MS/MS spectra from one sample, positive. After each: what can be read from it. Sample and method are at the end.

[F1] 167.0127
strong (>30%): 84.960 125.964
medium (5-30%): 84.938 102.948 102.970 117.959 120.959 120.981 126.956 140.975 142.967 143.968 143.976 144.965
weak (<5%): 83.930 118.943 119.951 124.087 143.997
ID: Likely inorganic or metal-containing ion. tR 861 s.

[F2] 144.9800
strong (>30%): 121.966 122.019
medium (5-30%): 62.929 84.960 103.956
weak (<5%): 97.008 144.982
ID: Likely inorganic or metal-containing ion. tR 864 s.

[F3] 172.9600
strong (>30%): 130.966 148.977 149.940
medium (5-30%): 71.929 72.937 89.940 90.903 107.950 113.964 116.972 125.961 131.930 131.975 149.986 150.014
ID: Likely inorganic or metal-containing ion. tR 867 s.

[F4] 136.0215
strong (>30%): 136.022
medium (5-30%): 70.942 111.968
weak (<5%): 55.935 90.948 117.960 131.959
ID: Likely inorganic or metal-containing ion. tR 867 s.

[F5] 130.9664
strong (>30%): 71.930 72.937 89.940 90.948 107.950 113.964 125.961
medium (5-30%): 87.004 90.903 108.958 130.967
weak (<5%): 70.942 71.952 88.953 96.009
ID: Likely inorganic or metal-containing ion. tR 870 s.

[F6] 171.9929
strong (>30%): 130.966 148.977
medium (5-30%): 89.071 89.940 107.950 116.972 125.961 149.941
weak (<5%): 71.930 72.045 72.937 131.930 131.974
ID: Likely inorganic or metal-containing ion. tR 872 s.

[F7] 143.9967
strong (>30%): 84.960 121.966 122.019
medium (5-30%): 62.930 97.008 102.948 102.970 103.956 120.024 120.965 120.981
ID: Likely inorganic or metal-containing ion. A better scan would help confirm this. tR 872 s.

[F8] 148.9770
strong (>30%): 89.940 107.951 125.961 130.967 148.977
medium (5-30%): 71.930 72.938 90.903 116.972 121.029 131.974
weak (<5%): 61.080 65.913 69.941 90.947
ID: Likely inorganic or metal-containing ion. tR 878 s.

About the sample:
Acquired on: Q Exactive
Sample: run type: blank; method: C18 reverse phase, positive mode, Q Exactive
Title: ONR Primary - Stool
Keywords: GNPS, stool, sleep, metabolomics
